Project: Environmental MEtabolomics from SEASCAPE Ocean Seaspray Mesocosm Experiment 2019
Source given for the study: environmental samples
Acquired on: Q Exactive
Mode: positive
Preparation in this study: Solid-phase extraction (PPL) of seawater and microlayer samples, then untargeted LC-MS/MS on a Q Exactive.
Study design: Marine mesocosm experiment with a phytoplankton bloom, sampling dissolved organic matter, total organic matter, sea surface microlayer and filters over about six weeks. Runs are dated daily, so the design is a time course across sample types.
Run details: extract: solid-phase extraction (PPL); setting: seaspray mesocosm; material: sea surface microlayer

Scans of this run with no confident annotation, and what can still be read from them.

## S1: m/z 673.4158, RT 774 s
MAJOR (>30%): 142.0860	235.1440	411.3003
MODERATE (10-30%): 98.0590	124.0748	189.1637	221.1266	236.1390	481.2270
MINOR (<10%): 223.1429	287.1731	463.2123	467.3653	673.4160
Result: Best ion formula, uncertain: C36H57N4O8+.
Annotated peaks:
- 98.0590 C5H8NO+
- 124.0748 C7H10NO+
- 142.0860 C7H12NO2+
- 189.1637 C14H21+
- 223.1429 C12H19N2O2+
- 235.1440 C13H19N2O2+
- 236.1390 C12H18N3O2+
- 411.3003 C26H39N2O2+
- 481.2270 C22H33N4O8+
- 673.4160 precursor

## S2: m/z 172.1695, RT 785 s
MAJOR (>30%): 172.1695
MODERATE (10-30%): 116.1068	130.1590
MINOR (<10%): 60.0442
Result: Likely N,N-Dibutylacetamide, CCCCN(CCCC)C(C)=O (C10H21NO, [M+H]+).
Annotated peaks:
- 60.0442 C2H6NO+
- 116.1068 C6H14NO+ (*N(CCCC)C(C)=O)
- 130.1590 C8H20N+
- 172.1695 precursor
Possible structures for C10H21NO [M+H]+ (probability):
- N,N-Dibutylacetamide, CCCCN(CCCC)C(C)=O 0.71
- other 0.29

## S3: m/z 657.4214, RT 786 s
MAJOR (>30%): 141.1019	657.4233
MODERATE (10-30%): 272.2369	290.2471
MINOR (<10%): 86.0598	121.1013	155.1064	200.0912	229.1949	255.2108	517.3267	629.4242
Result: Small ions: 141.1019 C7H13N2O+. Ranked ion formulas (unconfirmed): C36H57N4O7+ (89% of fragment height). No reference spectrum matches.

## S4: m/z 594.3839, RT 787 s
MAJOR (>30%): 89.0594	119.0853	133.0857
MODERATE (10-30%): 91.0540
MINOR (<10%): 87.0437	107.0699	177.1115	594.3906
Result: Ranked ion formulas (unconfirmed): C29H56NO11+ (84% of fragment height). Assuming C29H56NO11+: fragment formulas: 177.1115 C8H17O4+, 133.0857 C6H13O3+, 119.0853 C9H11+, 91.0540 C7H7+, 89.0594 C4H9O2+. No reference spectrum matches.

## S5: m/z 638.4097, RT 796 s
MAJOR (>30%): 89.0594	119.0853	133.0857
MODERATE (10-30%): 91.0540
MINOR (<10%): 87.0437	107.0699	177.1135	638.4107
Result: Ranked ion formulas (unconfirmed): C31H60NO12+ (72% of fragment height). Assuming C31H60NO12+: peaks explained: 133.0857 C6H13O3+, 119.0853 C9H11+, 107.0699 C4H11O3+, 91.0540 C7H7+, 89.0594 C4H9O2+, 87.0437 C4H7O2+. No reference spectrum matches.

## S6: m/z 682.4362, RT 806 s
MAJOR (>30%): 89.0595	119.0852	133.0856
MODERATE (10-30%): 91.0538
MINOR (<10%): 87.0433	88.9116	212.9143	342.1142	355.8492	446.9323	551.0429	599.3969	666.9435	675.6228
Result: Ranked ion formulas (unconfirmed): C33H64NO13+ (58% of fragment height). If right, neutral C33H60O13, [M+NH4]+. Assuming C33H64NO13+: fragments: 599.3969 C29H59O12+, 133.0856 C6H13O3+, 119.0852 C9H11+, 91.0538 C7H7+, 89.0595 C4H9O2+, 87.0433 C4H7O2+. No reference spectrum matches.

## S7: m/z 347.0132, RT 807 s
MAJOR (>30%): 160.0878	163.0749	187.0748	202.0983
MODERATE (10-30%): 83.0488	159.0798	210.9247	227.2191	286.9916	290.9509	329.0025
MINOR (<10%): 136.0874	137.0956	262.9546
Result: Losses from the precursor: H2O to 329.0025, C4H8 to 290.9509, C2H4O2 to 286.9916. Small ions: 137.0956 C9H13O+, 83.0488 C5H7O+. Formula: undetermined. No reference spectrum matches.

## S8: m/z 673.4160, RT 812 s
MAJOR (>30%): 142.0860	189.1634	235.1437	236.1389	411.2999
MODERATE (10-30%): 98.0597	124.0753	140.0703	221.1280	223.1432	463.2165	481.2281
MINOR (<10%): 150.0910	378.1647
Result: Best ion formula, uncertain: C36H57N4O8+.
Annotated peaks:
- 98.0597 C5H8NO+
- 124.0753 C7H10NO+
- 140.0703 C7H10NO2+
- 142.0860 C7H12NO2+
- 150.0910 C9H12NO+
- 189.1634 C14H21+
- 221.1280 C12H17N2O2+
- 223.1432 C12H19N2O2+
- 235.1437 C13H19N2O2+
- 236.1389 C12H18N3O2+
- 378.1647 C18H24N3O6+
- 411.2999 C26H39N2O2+
- 463.2165 C22H31N4O7+
- 481.2281 C22H33N4O8+

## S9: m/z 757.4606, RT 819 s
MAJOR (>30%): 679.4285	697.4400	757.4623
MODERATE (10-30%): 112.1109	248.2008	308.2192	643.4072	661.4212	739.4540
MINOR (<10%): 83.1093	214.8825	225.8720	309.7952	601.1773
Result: Likely formula C42H64N2O10 ([M+H]+, ion C42H65N2O10+).
Annotated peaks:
- 112.1109 C7H14N+
- 248.2008 C16H26NO+
- 643.4072 C40H55N2O5+
- 661.4212 C40H57N2O6+
- 679.4285 C40H59N2O7+
- 697.4400 C40H61N2O8+
- 757.4623 precursor
Possible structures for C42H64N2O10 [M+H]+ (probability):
- CNCCNCC1(O)C2OC(=O)C=C2C2C(CC3(O)C2(C)CCC2C3(O)CC3CC(C(C)C4CCCC4)CCC4C(O)CCC2(C=O)C34OC(C)=O)C1O (in silico) 0.05
- CNCCNCC1(O)C2OC(=O)C=C2C2C(CC3(OC(C)=O)C2(C)CCC2C3(O)CC3CC(C(C)C4CCCC4)CCC4C(O)CCC2(C=O)C34O)C1O (in silico) 0.03
- CNCCNCC1(O)C2OC(=O)C=C2C2C(CC3(O)C2(C)CCC2C3(O)CC3CC(C(C)C4CCCC4)CCC4C(OC(C)=O)CCC2(C=O)C34O)C1O (in silico) 0.03
- other 0.89

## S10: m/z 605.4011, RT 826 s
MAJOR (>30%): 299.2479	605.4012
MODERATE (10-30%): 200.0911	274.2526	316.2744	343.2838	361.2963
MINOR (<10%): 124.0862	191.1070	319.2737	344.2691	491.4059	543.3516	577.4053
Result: Small ions: 124.0862 C6H10N3+. Ranked ion formulas (unconfirmed): C31H53N6O6+ (90% of fragment height). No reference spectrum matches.

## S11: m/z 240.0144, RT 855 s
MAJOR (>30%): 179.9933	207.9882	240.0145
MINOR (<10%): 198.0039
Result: Likely methyl 2-(1,3-benzothiazol-2-ylsulfanyl)acetate, COC(=O)CSc1nc2ccccc2s1 (C10H9NO2S2, [M+H]+).
Annotated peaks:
- 179.9933 C8H6NS2+ (*CSc1nc2ccccc2s1)
- 198.0039 C8H8NOS2+
- 207.9882 C9H6NOS2+
- 240.0145 precursor
Possible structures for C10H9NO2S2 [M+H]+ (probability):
- methyl 2-(1,3-benzothiazol-2-ylsulfanyl)acetate, COC(=O)CSc1nc2ccccc2s1 0.80
- other 0.20

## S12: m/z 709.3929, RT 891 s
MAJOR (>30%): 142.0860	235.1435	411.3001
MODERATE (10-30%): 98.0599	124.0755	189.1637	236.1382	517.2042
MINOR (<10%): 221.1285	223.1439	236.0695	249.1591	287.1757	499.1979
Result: Small ions: 142.0860 C7H12NO2+, 124.0755 C7H10NO+, 98.0599 C5H8NO+. Formula: undetermined. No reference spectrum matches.

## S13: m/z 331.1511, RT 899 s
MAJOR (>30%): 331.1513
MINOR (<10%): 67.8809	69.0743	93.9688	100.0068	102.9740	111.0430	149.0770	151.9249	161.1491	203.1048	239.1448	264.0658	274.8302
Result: Best ion formula, uncertain: C17H24NaO5+. A better scan would help confirm this.

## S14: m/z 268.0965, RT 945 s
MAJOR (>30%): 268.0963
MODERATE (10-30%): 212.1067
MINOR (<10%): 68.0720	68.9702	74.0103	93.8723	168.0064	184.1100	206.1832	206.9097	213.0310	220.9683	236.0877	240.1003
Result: Composition C16H14NO3+; not identified further. A better scan would help confirm this.
Annotated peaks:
- 212.1067 C14H14NO+
- 268.0963 precursor
Possible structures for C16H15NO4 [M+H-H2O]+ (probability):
- Coumarin 343, O=C(O)c1cc2cc3c4c(c2oc1=O)CCCN4CCC3 0.30
- other 0.70

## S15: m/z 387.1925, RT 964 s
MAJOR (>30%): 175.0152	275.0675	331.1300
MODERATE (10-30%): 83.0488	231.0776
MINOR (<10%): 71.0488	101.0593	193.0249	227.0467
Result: Losses from the precursor: C4H8 to 331.1300. Ranked ion formulas (unconfirmed): C19H32O6P+ (98% of fragment height); C24H28NaO3+ (98% of fragment height). Assuming C19H32O6P+: peaks explained: 331.1300 C15H24O6P+, 275.0675 C11H16O6P+, 231.0776 C10H16O4P+, 227.0467 C10H12O4P+, 175.0152 C6H8O4P+, 101.0593 C5H9O2+, 83.0488 C5H7O+. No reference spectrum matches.

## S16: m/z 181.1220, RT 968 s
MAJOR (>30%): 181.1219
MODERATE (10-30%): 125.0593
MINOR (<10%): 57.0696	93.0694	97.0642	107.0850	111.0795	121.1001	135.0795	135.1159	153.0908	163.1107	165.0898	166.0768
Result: Likely formula C11H16O2 ([M+H]+, ion C11H17O2+).
Annotated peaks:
- 57.0696 C4H9+
- 93.0694 C7H9+
- 97.0642 C6H9O+
- 107.0850 C8H11+
- 111.0795 C7H11O+
- 121.1001 C9H13+
- 125.0593 C7H9O2+
- 135.0795 C9H11O+
- 135.1159 C10H15+
- 153.0908 C9H13O2+
- 163.1107 C11H15O+
- 165.0898 C10H13O2+
- 181.1219 precursor

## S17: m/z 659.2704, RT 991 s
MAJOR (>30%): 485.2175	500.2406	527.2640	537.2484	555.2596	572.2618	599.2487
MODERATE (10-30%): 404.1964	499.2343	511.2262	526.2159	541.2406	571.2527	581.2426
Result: Likely formula C35H38N4O9 ([M+H]+, ion C35H39N4O9+).
Annotated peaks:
- 404.1964 C24H26N3O3+
- 511.2262 C34H29N3O2+•
- 526.2159 C27H32N3O8+
- 571.2527 C32H35N4O6+
- 572.2618 C34H38NO7+
- 599.2487 C33H35N4O7+

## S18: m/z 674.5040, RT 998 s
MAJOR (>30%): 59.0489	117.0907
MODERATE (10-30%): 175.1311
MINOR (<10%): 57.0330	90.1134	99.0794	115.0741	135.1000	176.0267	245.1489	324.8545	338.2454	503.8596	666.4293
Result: Likely PPG (11), CC(O)COC(C)COC(C)COC(C)COC(C)COC(C)COC(C)COC(C)COC(C)COC(C)COC(C)CO (C33H68O12, [M+NH4]+). A better scan would help confirm this.
Annotated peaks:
- 57.0330 C3H5O+
- 59.0489 C3H7O+
- 99.0794 C6H11O+
- 117.0907 C6H13O2+
Possible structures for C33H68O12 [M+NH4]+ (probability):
- PPG (11), CC(O)COC(C)COC(C)COC(C)COC(C)COC(C)COC(C)COC(C)COC(C)COC(C)COC(C)CO 0.77
- other 0.23

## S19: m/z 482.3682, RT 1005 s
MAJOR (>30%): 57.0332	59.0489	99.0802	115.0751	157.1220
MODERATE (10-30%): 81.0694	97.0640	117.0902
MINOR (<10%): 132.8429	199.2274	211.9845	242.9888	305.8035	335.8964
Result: Likely formula C24H48O8 ([M+NH4]+, ion C24H52NO8+).
Annotated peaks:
- 57.0332 C3H5O+
- 59.0489 C3H7O+
- 81.0694 C6H9+
- 97.0640 C6H9O+
- 99.0802 C6H11O+
- 115.0751 C6H11O2+
- 117.0902 C6H13O2+
- 157.1220 C9H17O2+
Possible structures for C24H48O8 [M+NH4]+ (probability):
- C=CCOCC(C)OCC(C)OCC(C)OCC(C)OCC(C)OCC(C)OCC(C)O (in silico) 0.22
- other 0.78

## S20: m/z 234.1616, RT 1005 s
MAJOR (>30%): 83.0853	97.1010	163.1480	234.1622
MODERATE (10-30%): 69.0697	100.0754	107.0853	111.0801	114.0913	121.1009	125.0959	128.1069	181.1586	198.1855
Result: Best ion formula, uncertain: C12H25ClNO+.
Annotated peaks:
- 69.0697 C5H9+
- 83.0853 C6H11+
- 97.1010 C7H13+
- 100.0754 C5H10NO+
- 107.0853 C8H11+
- 111.0801 C7H11O+
- 114.0913 C6H12NO+
- 121.1009 C9H13+
- 125.0959 C8H13O+
- 128.1069 C7H14NO+
- 198.1855 C12H24NO+
- 234.1622 precursor

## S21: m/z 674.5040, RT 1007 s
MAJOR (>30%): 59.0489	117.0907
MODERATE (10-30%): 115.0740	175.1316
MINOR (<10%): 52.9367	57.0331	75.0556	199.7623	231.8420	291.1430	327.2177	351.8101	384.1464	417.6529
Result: Likely PPG (11), CC(O)COC(C)COC(C)COC(C)COC(C)COC(C)COC(C)COC(C)COC(C)COC(C)COC(C)CO (C33H68O12, [M+NH4]+). A better scan would help confirm this.
Annotated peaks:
- 57.0331 C3H5O+
- 59.0489 C3H7O+
- 117.0907 C6H13O2+
- 175.1316 C9H19O3+
- 291.1430 C13H23O7+
Possible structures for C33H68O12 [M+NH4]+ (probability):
- PPG (11), CC(O)COC(C)COC(C)COC(C)COC(C)COC(C)COC(C)COC(C)COC(C)COC(C)COC(C)CO 0.77
- other 0.23

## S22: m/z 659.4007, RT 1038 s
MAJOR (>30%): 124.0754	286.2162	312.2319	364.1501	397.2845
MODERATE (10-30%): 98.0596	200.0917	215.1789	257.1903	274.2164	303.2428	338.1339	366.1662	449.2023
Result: Small ions: 124.0754 C7H10NO+, 98.0596 C5H8NO+. Ranked ion formulas (unconfirmed): C35H55N4O8+ (97% of fragment height). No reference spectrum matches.

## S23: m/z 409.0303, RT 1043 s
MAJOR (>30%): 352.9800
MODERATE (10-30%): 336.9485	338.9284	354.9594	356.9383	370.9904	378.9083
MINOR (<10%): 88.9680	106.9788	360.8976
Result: Reads as inorganic or metal-containing ion.

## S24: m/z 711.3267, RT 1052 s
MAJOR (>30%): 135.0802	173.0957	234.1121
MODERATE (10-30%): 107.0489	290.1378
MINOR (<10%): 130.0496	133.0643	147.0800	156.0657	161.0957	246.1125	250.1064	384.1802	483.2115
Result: Best ion formula, uncertain: C41H47N2O9+.
Annotated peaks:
- 107.0489 C7H7O+
- 133.0643 C9H9O+
- 135.0802 C9H11O+
- 147.0800 C10H11O+
- 156.0657 C7H10NO3+
- 161.0957 C11H13O+
- 173.0957 C12H13O+
- 234.1121 C13H16NO3+
- 246.1125 C14H16NO3+
- 290.1378 C16H20NO4+
- 384.1802 C22H26NO5+
- 483.2115 C26H31N2O7+

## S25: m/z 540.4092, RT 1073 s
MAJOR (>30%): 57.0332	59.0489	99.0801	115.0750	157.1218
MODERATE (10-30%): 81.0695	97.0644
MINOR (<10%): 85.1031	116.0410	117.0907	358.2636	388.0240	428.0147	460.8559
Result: Likely formula C27H54O9 ([M+NH4]+, ion C27H58NO9+). Likely class: Organooxygen compounds.
Annotated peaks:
- 57.0332 C3H5O+
- 59.0489 C3H7O+
- 81.0695 C6H9+
- 97.0644 C6H9O+
- 99.0801 C6H11O+
- 115.0750 C6H11O2+
- 117.0907 C6H13O2+
- 157.1218 C9H17O2+
Possible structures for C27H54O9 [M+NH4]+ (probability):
- C=CCOCC(C)OCC(C)OCC(C)OCC(C)OCC(C)OCC(C)OCC(C)OCC(C)O (in silico) 0.19
- C=CCOC(C)COC(C)COC(C)COC(C)COC(C)COC(C)COC(C)COC(C)CO (in silico) 0.03
- other 0.78

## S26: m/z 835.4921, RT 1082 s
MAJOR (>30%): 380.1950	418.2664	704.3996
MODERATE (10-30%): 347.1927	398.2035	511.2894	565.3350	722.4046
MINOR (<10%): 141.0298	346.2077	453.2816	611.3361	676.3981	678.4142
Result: Likely formula C43H68N6O9 ([M+Na]+, ion C43H68N6NaO9+).
Annotated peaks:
- 346.2077 C14H28N5O5+

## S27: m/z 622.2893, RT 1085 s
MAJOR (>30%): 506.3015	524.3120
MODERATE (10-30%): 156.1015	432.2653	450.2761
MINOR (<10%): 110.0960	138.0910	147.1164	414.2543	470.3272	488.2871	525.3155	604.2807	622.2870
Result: Losses from the precursor: H3PO4 to 524.3120. Small ions: 156.1015 C8H14NO2+. Formula: undetermined. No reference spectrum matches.

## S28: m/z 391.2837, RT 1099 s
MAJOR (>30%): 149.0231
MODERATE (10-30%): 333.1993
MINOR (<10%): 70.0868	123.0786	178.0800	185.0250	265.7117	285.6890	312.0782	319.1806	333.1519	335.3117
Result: [M+H]+ of C24H38O4; a weak lead is Diisooctyl phthalate, CC(C)CCCCCOC(=O)c1ccccc1C(=O)OCCCCCC(C)C or something close to it.
Annotated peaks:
- 149.0231 C8H5O3+
Possible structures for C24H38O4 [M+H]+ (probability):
- Dioctyl Phthalate, CCCCCCCCOC(=O)c1ccccc1C(=O)OCCCCCCCC 0.08
- Diisooctyl phthalate, CC(C)CCCCCOC(=O)c1ccccc1C(=O)OCCCCCC(C)C 0.07
- other 0.85

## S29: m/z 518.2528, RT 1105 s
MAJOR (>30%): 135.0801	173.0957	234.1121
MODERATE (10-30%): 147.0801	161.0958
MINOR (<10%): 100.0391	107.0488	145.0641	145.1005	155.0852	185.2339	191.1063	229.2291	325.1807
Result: Best ion formula, uncertain: C31H36NO6+.
Annotated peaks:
- 100.0391 C4H6NO2+
- 107.0488 C7H7O+
- 135.0801 C9H11O+
- 145.0641 C10H9O+
- 145.1005 C11H13+
- 147.0801 C10H11O+
- 155.0852 C12H11+
- 161.0958 C11H13O+
- 173.0957 C12H13O+
- 191.1063 C12H15O2+
- 234.1121 C13H16NO3+
Possible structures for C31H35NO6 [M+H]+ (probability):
- C=CCc1ccccc1OCC(O)COc1ccc(C(C)(C)c2ccc(OCC3CNC(=O)O3)cc2)cc1 (in silico) 0.13
- other 0.87
